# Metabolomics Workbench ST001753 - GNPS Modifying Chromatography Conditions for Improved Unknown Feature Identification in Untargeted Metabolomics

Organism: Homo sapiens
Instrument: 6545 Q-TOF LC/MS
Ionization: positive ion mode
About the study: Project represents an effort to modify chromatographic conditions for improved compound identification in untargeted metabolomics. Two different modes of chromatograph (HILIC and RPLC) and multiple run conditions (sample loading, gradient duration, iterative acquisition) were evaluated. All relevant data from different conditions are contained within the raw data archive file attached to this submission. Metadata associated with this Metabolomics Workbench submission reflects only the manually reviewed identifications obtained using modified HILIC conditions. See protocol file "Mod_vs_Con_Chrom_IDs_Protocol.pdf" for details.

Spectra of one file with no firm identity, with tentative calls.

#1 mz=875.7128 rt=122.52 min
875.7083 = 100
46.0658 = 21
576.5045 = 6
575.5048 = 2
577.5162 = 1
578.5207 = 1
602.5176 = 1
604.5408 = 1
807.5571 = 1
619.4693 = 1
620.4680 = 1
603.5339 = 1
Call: The ion is C55H96NaO6+. This ion alone may not settle the call.

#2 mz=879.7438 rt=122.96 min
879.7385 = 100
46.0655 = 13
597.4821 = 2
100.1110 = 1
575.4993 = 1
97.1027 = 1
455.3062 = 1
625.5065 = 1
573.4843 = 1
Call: The ion is C55H100NaO6+. This ion alone may not settle the call.

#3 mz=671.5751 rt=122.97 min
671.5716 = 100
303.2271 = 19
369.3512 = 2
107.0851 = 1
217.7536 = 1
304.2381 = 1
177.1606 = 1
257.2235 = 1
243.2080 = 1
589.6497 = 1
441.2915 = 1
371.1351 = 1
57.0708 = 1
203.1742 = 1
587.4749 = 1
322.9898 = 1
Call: A weak lead: CE 18:2, C45H76O2, [M+Na]+.
Annotated peaks: 671.5716: C45H76NaO2+ precursor; 303.2271: C18H32NaO2+; 107.0851: C8H11+
